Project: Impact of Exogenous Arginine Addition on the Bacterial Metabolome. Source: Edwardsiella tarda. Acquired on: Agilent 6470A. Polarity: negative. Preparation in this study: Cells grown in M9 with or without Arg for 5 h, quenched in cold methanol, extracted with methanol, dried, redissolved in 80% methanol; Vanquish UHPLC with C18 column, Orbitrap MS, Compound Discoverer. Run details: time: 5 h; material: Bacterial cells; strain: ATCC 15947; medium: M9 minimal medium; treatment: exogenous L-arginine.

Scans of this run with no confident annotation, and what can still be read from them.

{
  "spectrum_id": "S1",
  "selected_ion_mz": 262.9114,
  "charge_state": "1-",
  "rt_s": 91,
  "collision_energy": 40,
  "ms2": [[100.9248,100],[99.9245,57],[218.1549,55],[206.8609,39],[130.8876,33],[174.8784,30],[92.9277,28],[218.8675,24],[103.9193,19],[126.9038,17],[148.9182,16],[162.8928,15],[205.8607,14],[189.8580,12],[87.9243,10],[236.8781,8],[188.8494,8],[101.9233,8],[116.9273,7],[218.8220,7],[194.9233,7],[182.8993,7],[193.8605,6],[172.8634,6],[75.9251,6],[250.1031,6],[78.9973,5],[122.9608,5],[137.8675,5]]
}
Likely inorganic or metal-containing ion. (p = 0.80) The spectrum may be mixed.

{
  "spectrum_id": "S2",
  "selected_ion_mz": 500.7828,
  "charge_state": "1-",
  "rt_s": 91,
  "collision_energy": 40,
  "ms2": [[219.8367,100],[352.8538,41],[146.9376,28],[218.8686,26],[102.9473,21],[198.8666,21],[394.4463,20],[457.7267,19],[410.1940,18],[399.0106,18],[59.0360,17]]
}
Likely inorganic or metal-containing ion. (p = 0.65)

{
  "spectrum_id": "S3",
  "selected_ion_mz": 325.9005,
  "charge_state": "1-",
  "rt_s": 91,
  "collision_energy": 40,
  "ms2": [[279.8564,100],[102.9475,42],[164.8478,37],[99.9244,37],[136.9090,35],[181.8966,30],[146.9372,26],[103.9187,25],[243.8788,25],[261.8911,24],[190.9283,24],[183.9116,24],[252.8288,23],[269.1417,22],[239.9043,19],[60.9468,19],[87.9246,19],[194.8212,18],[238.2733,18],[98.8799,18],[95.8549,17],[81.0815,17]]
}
Likely inorganic or metal-containing ion. (p = 0.80) The spectrum may be mixed.

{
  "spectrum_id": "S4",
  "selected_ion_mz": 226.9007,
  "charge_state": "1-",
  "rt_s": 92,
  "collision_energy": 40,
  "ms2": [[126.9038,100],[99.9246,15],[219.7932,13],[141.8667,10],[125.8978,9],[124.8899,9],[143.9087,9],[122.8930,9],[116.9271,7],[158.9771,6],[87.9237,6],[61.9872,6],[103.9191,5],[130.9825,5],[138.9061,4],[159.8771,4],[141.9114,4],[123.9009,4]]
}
Likely inorganic or metal-containing ion. (p = 0.80) The spectrum may be mixed.

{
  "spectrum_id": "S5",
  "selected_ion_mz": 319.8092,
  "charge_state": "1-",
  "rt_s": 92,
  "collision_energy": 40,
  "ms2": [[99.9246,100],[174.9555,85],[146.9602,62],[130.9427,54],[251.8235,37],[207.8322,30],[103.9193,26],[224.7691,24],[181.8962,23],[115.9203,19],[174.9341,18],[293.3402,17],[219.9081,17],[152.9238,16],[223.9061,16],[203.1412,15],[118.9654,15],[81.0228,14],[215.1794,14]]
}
Likely inorganic or metal-containing ion. (p = 0.65) The spectrum may be mixed.

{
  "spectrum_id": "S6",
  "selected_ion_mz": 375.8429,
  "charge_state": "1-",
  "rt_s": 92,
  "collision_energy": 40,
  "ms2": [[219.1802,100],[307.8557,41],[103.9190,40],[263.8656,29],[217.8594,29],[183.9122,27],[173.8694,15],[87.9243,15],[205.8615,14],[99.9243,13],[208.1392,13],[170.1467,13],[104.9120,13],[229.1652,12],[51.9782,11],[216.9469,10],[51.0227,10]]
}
Likely inorganic or metal-containing ion. (p = 0.65)

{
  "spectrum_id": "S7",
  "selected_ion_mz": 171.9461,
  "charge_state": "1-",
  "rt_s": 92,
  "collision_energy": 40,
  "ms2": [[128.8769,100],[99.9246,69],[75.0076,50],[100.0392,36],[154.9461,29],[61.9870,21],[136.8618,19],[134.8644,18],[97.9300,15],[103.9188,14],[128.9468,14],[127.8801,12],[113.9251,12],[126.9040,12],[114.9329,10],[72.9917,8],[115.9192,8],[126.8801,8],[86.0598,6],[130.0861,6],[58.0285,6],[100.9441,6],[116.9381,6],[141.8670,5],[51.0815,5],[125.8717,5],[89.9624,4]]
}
Likely inorganic or metal-containing ion. (p = 0.80) The spectrum may be mixed.

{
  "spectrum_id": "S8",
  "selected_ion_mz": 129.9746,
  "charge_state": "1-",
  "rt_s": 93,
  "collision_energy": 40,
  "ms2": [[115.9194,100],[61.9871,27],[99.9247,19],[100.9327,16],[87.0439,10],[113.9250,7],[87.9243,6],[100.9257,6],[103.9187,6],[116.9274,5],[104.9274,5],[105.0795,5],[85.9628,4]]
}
Likely inorganic or metal-containing ion. (p = 0.80) The spectrum may be mixed.

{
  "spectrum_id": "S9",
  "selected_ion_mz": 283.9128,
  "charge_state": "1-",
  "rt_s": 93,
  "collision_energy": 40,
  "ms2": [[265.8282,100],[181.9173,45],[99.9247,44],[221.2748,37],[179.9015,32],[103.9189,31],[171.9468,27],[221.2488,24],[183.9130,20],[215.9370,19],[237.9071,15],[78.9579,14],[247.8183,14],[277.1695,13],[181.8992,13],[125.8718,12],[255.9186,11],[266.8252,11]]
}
Likely inorganic or metal-containing ion. (p = 0.80) The spectrum may be mixed.

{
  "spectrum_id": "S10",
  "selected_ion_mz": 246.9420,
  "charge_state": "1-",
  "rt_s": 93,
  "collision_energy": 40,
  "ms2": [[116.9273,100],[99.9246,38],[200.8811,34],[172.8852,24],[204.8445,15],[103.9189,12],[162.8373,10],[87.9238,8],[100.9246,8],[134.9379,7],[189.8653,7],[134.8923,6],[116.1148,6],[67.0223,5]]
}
Likely inorganic or metal-containing ion. (p = 0.80) The spectrum may be mixed.

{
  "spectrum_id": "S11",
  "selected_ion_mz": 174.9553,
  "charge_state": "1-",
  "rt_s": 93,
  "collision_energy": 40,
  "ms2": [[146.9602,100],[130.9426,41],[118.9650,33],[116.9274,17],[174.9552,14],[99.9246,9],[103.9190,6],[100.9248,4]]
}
Likely inorganic or metal-containing ion. (p = 0.80)

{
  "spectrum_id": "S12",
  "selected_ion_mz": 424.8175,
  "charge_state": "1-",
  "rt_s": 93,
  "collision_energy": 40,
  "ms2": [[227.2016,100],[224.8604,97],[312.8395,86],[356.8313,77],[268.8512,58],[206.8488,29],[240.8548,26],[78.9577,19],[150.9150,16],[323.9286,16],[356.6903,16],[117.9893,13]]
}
Likely inorganic or metal-containing ion. (p = 0.80)

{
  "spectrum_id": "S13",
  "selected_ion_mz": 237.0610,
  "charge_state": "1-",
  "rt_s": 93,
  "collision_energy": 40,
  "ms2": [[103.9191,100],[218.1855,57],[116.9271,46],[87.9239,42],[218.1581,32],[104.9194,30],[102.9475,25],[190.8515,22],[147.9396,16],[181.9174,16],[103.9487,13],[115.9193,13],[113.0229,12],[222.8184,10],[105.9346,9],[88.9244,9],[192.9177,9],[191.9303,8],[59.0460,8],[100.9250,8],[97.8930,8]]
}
Likely inorganic or metal-containing ion. (p = 0.80) The spectrum may be mixed.

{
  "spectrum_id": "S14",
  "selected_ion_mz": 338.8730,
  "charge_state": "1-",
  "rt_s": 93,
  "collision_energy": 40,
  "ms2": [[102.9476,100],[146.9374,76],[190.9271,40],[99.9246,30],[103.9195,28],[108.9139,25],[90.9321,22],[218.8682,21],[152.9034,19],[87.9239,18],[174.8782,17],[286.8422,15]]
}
Likely inorganic or metal-containing ion. (p = 0.80) The spectrum may be mixed.

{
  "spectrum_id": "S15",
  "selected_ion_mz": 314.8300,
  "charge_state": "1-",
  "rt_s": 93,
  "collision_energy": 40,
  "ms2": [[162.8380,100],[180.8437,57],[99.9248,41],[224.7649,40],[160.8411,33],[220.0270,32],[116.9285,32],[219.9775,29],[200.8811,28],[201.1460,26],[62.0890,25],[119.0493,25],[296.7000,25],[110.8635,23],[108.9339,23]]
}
Likely inorganic or metal-containing ion. (p = 0.65)

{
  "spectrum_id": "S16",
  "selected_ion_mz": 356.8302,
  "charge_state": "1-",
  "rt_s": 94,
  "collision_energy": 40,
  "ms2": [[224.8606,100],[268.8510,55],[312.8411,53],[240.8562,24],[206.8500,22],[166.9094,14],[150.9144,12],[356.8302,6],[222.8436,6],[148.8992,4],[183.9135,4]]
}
Likely inorganic or metal-containing ion. (p = 0.80)
